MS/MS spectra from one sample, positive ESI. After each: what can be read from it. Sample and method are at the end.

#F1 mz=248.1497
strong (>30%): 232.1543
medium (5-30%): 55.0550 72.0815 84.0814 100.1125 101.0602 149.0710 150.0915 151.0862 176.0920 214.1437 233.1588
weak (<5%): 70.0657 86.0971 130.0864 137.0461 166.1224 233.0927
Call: Best ion formula, uncertain: C11H22NO5+. Elutes at 0.5 min.

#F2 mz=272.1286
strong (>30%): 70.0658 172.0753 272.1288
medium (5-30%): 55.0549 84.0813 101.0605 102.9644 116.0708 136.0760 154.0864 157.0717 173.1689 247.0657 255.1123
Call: Best ion formula, uncertain: C16H18NO3+. A better scan would help confirm this. Elutes at 1.8 min.
Annotated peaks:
  55.0549 = C4H7+
  70.0658 = C4H8N+
  84.0813 = C5H10N+
  101.0605 = C5H9O2+
  116.0708 = C5H10NO2+
  136.0760 = C8H10NO+
  154.0864 = C8H12NO2+
  172.0753 = C11H10NO+
  272.1288 = precursor

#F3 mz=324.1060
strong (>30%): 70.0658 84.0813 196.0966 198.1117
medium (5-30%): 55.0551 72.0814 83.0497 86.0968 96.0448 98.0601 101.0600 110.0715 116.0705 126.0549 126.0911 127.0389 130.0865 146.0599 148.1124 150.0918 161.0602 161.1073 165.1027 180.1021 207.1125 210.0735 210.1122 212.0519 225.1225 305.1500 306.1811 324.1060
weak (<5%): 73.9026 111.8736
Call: By mass alone: 165.1027 C9H13N2O+, 161.1073 C10H13N2+, 150.0918 C9H12NO+, 130.0865 C6H12NO2+, 127.0389 C6H7O3+, 126.0549 C6H8NO2+, 116.0705 C5H10NO2+, 110.0715 C5H8N3+, 101.0600 C5H9O2+, 98.0601 C5H8NO+, 96.0448 C5H6NO+, 86.0968 C5H12N+, 84.0813 C5H10N+, 83.0497 C5H7O+, 72.0814 C4H10N+, 70.0658 C4H8N+. Commonly read as 86.0968 (leucine or isoleucine immonium), 84.0813 (lysine or pipecolate immonium), 70.0658 (proline immonium), though other structures fit. Elutes at 2.4 min.

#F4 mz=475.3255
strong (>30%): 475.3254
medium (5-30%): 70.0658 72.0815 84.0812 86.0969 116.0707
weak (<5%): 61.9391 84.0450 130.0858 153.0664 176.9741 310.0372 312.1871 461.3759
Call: By mass alone: 153.0664 C7H9N2O2+, 116.0707 C5H10NO2+, 86.0969 C5H12N+, 84.0812 C5H10N+, 84.0450 C4H6NO+, 72.0815 C4H10N+, 70.0658 C4H8N+. Commonly read as 86.0969 (leucine or isoleucine immonium), 84.0812 (lysine or pipecolate immonium), 70.0658 (proline immonium), though other structures fit. Elutes at 2.9 min.

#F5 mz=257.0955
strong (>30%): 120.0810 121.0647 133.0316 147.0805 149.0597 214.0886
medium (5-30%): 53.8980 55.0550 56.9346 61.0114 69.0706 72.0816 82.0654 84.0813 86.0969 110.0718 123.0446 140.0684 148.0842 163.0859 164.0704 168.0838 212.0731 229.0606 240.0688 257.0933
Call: Best ion formula, uncertain: C11H17N2O3S+. Elutes at 3.0 min.
Annotated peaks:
  55.0550 = C4H7+
  61.0114 = C2H5S+
  69.0706 = C5H9+
  72.0816 = C4H10N+
  82.0654 = C5H8N+
  84.0813 = C5H10N+
  86.0969 = C5H12N+
  120.0810 = C8H10N+
  121.0647 = C8H9O+
  123.0446 = C7H7O2+
  133.0316 = C5H9O2S+
  147.0805 = C10H11O+
  149.0597 = C9H9O2+
  164.0704 = C9H10NO2+ (C2H7NOS lost)
  168.0838 = C9H14NS+ (C2H3NO3 lost)
  240.0688 = C11H14NO3S+ (NH3 lost)
  257.0933 = precursor

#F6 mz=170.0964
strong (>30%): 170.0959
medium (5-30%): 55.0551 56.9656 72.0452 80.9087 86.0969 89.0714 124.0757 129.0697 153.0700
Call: Best ion formula, uncertain: C12H12N+. Possibly formed in the source. Elutes at 3.1 min.

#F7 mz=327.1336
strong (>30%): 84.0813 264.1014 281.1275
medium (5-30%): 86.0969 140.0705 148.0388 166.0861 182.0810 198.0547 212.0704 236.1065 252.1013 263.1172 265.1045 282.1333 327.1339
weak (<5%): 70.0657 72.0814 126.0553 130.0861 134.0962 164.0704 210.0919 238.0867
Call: Likely formula C18H18N2O4 ([M+H]+, ion C18H19N2O4+). Elutes at 3.1 min.

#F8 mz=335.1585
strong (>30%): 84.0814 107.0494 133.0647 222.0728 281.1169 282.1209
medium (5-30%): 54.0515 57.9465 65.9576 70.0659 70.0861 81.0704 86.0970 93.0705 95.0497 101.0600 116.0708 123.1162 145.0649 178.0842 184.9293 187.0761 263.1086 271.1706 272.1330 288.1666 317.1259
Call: By mass alone: 133.0647 C9H9O+, 116.0708 C5H10NO2+, 107.0494 C7H7O+, 101.0600 C5H9O2+, 95.0497 C6H7O+, 93.0705 C7H9+, 86.0970 C5H12N+, 84.0814 C5H10N+, 81.0704 C6H9+. Commonly read as 86.0970 (leucine or isoleucine immonium), 84.0814 (lysine or pipecolate immonium), though other structures fit. Elutes at 3.2 min.

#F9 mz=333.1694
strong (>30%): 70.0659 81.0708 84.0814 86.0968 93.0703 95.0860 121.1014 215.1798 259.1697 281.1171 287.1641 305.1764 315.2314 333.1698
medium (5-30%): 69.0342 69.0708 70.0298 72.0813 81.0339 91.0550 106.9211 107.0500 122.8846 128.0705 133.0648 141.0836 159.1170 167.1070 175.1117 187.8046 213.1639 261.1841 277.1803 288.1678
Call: Mass differences fit CO to 305.1764, CH2O2 to 287.1641, C2H2O3 to 259.1697. By mass alone: 159.1170 C12H15+, 128.0705 C6H10NO2+, 121.1014 C9H13+, 95.0860 C7H11+, 93.0703 C7H9+, 91.0550 C7H7+, 86.0968 C5H12N+, 84.0814 C5H10N+, 81.0339 C5H5O+, 72.0813 C4H10N+, 69.0342 C4H5O+. Commonly read as 91.0550 (benzyl or tropylium), 86.0968 (leucine or isoleucine immonium), 84.0814 (lysine or pipecolate immonium), though other structures fit. Elutes at 3.3 min.

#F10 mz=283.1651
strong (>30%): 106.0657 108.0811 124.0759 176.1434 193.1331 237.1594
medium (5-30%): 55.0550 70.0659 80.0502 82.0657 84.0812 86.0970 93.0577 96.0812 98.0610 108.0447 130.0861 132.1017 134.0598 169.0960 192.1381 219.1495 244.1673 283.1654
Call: Best ion formula, uncertain: C14H23N2O4+. Likely class: Carboxylic acids and derivatives. Elutes at 3.4 min.
Annotated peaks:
  55.0550 = C4H7+
  70.0659 = C4H8N+
  80.0502 = C5H6N+
  82.0657 = C5H8N+
  84.0812 = C5H10N+
  86.0970 = C5H12N+
  96.0812 = C6H10N+
  98.0610 = C5H8NO+
  106.0657 = C7H8N+
  108.0447 = C6H6NO+
  108.0811 = C7H10N+
  124.0759 = C7H10NO+
  130.0861 = C6H12NO2+
  132.1017 = C6H14NO2+
  134.0598 = C8H8NO+
  176.1434 = C12H18N+
  192.1381 = C12H18NO+ (C2H5NO3 lost)
  193.1331 = C11H17N2O+ (C3H6O3 lost)
  219.1495 = C13H19N2O+ (CH2O2 + H2O lost)
  237.1594 = C13H21N2O2+ (CH2O2 lost)
  283.1654 = precursor

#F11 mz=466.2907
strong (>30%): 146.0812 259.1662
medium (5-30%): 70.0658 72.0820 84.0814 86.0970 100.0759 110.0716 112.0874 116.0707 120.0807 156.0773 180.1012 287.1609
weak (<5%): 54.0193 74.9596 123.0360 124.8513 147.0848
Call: Best ion formula, uncertain: C24H40N3O6+. Another ion of the same compound would help confirm this. Elutes at 3.5 min.
Annotated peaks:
  70.0658 = C4H8N+
  84.0814 = C5H10N+
  86.0970 = C5H12N+
  100.0759 = C5H10NO+
  110.0716 = C5H8N3+
  112.0874 = C5H10N3+
  116.0707 = C5H10NO2+
  120.0807 = C8H10N+
  146.0812 = C6H12NO3+
  156.0773 = C6H10N3O2+
  259.1662 = C12H23N2O4+
  287.1609 = C13H23N2O5+

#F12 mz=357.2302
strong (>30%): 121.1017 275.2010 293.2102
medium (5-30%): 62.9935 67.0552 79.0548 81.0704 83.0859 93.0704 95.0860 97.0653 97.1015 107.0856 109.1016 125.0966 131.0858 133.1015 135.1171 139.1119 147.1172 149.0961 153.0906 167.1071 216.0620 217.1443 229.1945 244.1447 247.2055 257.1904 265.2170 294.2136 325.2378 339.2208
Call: Mass differences fit H2O to 339.2208. By mass alone: 167.1071 C10H15O2+, 149.0961 C10H13O+, 147.1172 C11H15+, 139.1119 C9H15O+, 135.1171 C10H15+, 133.1015 C10H13+, 131.0858 C10H11+, 125.0966 C8H13O+, 121.1017 C9H13+, 109.1016 C8H13+, 107.0856 C8H11+, 97.1015 C7H13+, 97.0653 C6H9O+, 95.0860 C7H11+, 93.0704 C7H9+, 83.0859 C6H11+, 81.0704 C6H9+, 79.0548 C6H7+. Elutes at 7.0 min.

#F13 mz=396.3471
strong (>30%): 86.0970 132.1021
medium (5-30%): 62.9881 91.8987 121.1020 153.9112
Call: Likely formula C24H45NO3 ([M+H]+, ion C24H46NO3+). Likely class: Carboxylic acids and derivatives. Elutes at 7.1 min.
Annotated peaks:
  86.0970 = C5H12N+
  121.1020 = C9H13+
  132.1021 = C6H14NO2+

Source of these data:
Species: Rattus norvegicus
Acquired on: Q Exactive
Study design: Male Sprague Dawley rats were fed a control diet or a prebiotic diet (galactooligosaccharides and polydextrose) and fecal and plasma metabolomes were profiled by untargeted LC-MS/MS. Some animals were also subjected to sleep deprivation or social defeat stress. Samples were taken over several time points, alongside environmental samples, blanks and standards.
Sample: extract: methanol-water methanol-water (1:1); treatment: prebiotic diet (GOS and polydextrose); method: C18 reverse phase, positive mode, Q Exactive; material: feces; strain: Sprague Dawley; latitude and longitude as deposited: 42.06 N, 87.67 W; time: time point 1
Study: ONR Primary - Stool and Plasma
MassIVE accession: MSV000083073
